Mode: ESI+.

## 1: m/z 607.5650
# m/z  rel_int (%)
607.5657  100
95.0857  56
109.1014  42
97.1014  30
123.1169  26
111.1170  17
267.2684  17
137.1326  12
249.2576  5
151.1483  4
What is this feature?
Ion formula C39H75O4+; adduct and structure open. Likely class: Glycerolipids. RT 64.5 min.
Fragment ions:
95.0857: C7H11+
97.1014: C7H13+
109.1014: C8H13+
111.1170: C8H15+
123.1169: C9H15+
137.1326: C10H17+
151.1483: C11H19+
249.2576: C18H33+
267.2684: C18H35O+
607.5657: precursor

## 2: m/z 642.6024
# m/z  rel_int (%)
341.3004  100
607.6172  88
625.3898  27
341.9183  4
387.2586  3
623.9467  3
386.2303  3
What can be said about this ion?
Ion formula C39H80NO5+; adduct and structure open. Some main peaks are unassigned, so the spectrum may be mixed. RT 64.5 min.

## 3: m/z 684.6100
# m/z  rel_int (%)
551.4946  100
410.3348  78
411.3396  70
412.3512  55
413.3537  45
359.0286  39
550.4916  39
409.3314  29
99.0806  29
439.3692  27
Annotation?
Tentative composition C41H82NO6+. This scan alone may not settle the call. RT 64.0 min.

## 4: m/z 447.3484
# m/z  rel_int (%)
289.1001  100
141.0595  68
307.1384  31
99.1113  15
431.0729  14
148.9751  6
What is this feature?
Tentative composition C28H47O4+. This scan alone may not settle the call. Some main peaks are unassigned, so the spectrum may be mixed. RT 64.2 min.

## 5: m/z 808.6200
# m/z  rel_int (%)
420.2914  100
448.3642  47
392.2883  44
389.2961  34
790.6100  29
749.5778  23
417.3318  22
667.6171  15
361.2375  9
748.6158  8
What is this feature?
Tentative composition C47H87NO7P+. Likely class: Glycerophospholipids. RT 63.3 min.
Fragment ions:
361.2375: C22H33O4+
420.2914: C28H38NO2+
667.6171: C42H84O3P+ loss of C5H3NO4
790.6100: C47H85NO6P+ loss of H2O

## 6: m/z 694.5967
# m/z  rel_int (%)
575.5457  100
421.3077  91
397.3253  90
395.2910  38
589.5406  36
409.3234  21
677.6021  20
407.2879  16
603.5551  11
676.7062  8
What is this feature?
Tentative composition C42H80NO6+. Some main peaks are unassigned, so the spectrum may be mixed. RT 63.7 min.

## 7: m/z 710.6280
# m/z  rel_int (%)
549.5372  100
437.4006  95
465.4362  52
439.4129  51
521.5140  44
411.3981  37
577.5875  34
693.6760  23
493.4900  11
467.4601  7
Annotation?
C43H84NO6+; most likely C43H80O6 as [M+NH4]+. No structure assigned. Likely class: Glycerolipids. This scan alone may not settle the call. RT 65.5 min.
Fragment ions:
437.4006: C28H53O3+
439.4129: C28H55O3+
549.5372: C40H69+ loss of C3H15NO6

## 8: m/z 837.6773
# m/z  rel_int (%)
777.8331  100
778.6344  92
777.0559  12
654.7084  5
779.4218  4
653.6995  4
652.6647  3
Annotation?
Ion formula C47H95N2NaO6P+; adduct and structure open. This scan alone may not settle the call. Some main peaks are unassigned, so the spectrum may be mixed. RT 63.2 min.

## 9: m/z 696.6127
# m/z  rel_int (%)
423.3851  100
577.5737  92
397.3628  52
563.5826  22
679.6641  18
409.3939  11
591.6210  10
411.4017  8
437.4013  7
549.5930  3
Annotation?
Ion formula C42H82NO6+; adduct and structure open. This scan alone may not settle the call. RT 65.0 min.

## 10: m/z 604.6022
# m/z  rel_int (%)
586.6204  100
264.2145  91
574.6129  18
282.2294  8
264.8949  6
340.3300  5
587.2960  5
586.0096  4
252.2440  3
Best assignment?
Tentative composition C40H78NO2+. This scan alone may not settle the call. Some main peaks are unassigned, so the spectrum may be mixed. RT 63.0 min.

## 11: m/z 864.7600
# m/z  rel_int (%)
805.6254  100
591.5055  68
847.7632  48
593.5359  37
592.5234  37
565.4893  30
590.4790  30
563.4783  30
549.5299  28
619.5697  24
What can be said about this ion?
Tentative composition C53H102NO7+. Another ion of the same compound would help confirm this. RT 65.6 min.

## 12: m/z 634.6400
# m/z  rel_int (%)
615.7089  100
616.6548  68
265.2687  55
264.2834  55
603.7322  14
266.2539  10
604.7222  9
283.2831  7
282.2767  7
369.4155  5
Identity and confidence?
Tentative composition C42H82NO2+. The selected precursor is its M+2 isotope peak. RT 65.0 min.

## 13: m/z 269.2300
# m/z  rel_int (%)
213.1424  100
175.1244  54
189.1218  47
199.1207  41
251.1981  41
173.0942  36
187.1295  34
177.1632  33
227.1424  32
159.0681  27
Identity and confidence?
Not annotated. RT 63.5 min.

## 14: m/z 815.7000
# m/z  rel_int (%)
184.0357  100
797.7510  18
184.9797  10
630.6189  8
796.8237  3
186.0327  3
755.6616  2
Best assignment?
Tentative composition C47H96N2O6P+. RT 64.8 min.

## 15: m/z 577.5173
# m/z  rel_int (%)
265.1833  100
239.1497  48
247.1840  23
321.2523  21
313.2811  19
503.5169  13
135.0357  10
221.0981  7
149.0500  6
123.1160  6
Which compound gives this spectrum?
Ion formula C37H69O4+; adduct and structure open. This scan alone may not settle the call. RT 64.2 min.

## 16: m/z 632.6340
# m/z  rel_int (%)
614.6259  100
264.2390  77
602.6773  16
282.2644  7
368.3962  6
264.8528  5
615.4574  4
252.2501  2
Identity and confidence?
Tentatively the lipid Cer 42:1;O2 (C42H83NO3, [M+H-H2O]+). This scan alone may not settle the call. RT 64.9 min.
Fragment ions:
614.6259: C42H80NO+ loss of H2O

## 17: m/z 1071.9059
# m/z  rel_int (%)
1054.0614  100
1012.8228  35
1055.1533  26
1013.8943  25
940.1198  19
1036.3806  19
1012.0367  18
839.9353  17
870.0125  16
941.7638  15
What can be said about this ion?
Tentative composition C72H120NaO4+. Another ion of the same compound would help confirm this. RT 65.5 min.

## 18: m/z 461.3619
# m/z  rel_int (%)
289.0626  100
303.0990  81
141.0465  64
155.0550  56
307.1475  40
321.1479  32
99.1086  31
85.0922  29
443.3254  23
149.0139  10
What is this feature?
Ion formula C29H49O4+; adduct and structure open. This scan alone may not settle the call. Some main peaks are unassigned, so the spectrum may be mixed. RT 63.3 min.

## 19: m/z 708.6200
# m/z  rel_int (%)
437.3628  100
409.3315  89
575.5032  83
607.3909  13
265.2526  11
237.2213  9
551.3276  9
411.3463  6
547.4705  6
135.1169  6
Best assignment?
Low-mass fragments fit 135.1169 C10H15+. RT 64.2 min.

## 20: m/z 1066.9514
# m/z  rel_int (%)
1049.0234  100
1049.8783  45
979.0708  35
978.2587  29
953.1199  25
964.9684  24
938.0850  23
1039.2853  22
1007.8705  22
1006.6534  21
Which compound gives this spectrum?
Ion formula C72H124NO4+; adduct and structure open. Another ion of the same compound would help confirm this. RT 65.5 min.

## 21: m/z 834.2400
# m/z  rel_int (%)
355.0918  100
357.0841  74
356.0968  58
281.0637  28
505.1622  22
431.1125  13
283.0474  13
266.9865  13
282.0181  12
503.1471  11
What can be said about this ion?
Reads as siloxane background ion. This scan alone may not settle the call. RT 64.4 min.

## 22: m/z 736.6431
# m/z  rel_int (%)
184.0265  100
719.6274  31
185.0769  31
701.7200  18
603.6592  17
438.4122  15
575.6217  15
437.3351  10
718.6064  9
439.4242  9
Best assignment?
Tentative composition C45H86NO6+. This scan alone may not settle the call. Some main peaks are unassigned, so the spectrum may be mixed. RT 64.4 min.

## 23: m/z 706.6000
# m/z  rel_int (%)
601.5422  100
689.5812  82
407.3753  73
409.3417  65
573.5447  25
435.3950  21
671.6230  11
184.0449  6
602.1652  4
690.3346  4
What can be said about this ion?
Ion formula C43H80NO6+; adduct and structure open. Likely class: Glycerolipids. This scan alone may not settle the call. RT 62.8 min.
Fragment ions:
573.5447: C35H73O5+ loss of C8H7NO
601.5422: C36H73O6+ loss of C7H7N

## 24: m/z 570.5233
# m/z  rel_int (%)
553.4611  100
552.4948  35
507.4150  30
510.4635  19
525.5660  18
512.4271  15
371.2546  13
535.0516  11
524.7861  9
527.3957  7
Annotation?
Tentative composition C38H68NO2+. This scan alone may not settle the call. Some main peaks are unassigned, so the spectrum may be mixed. RT 65.4 min.

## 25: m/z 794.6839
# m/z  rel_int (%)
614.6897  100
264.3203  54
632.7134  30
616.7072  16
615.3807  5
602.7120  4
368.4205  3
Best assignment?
Ion formula C48H92NO7+; adduct and structure open. This scan alone may not settle the call. RT 62.8 min.

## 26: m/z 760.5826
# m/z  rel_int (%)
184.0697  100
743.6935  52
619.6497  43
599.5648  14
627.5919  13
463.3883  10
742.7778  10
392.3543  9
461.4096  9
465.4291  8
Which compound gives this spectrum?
Ion formula C42H83NO8P+; adduct and structure open. RT 65.0 min.

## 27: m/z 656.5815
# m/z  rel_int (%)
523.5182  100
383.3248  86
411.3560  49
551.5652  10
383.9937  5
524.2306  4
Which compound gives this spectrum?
Tentative composition C39H78NO6+. This scan alone may not settle the call. RT 63.8 min.

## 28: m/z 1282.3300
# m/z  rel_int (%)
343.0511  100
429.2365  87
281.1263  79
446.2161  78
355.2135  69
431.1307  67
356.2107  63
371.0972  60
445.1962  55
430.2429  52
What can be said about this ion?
Tentative composition C63H58Cl2N9O17+. RT 65.6 min.

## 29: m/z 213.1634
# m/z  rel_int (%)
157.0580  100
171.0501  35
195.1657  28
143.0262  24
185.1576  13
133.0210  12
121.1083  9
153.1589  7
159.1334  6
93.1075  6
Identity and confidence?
Ion formula C16H21+; adduct and structure open. This scan alone may not settle the call. Some main peaks are unassigned, so the spectrum may be mixed. RT 65.5 min.

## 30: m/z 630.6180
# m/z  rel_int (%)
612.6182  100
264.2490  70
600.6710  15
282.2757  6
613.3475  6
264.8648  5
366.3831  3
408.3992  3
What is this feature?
Ion formula C42H80NO2+; adduct and structure open. This scan alone may not settle the call. Some main peaks are unassigned, so the spectrum may be mixed. RT 62.9 min.

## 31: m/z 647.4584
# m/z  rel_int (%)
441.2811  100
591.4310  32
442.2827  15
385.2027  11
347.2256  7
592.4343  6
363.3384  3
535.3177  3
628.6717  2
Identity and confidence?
Ion formula C42H64O3P+; adduct and structure open. This scan alone may not settle the call. RT 64.5 min.

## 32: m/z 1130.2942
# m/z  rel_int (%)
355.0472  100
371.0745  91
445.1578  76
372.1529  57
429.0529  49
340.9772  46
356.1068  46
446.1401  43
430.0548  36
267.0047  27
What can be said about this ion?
Reads as siloxane background ion. This scan alone may not settle the call. RT 63.9 min.

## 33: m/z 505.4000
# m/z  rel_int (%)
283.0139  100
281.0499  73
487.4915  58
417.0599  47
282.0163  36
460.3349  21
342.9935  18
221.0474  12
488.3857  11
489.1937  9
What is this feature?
Reads as siloxane background ion. This scan alone may not settle the call. RT 63.3 min.

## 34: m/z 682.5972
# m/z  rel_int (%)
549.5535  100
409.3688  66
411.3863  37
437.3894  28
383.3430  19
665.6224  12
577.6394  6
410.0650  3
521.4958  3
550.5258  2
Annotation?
Ion formula C41H80NO6+; adduct and structure open. This scan alone may not settle the call. RT 63.9 min.

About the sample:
Source: Mus musculus
Mass spectrometer: LTQ Orbitrap Velos
Study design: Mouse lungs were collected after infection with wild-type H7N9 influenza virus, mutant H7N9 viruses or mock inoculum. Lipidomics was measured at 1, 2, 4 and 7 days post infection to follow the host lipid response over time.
Sample: time: 4 days; material: lung; method: lipidomics LC-MS/MS positive mode, LTQ Orbitrap Velos; treatment: mock infection (PBS)
Data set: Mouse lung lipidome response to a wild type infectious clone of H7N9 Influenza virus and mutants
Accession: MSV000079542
